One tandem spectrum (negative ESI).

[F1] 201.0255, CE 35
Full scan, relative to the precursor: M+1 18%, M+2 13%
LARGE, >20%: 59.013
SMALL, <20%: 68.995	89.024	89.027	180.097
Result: Unassigned. tR 11.7 min.

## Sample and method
Organism: Homo sapiens
Mass spectrometer: Thermo Orbitrap Fusion Lumos Tribrid
Study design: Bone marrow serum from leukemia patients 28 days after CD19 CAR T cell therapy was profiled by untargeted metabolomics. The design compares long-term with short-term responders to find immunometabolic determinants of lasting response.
Sample metadata: time: day 28 after CAR T infusion; clinical group: leukemia, long-term responder to CD19 CAR T therapy; treatment: CD19 CAR T cell therapy; material: bone marrow serum; method: HILIC negative
Project: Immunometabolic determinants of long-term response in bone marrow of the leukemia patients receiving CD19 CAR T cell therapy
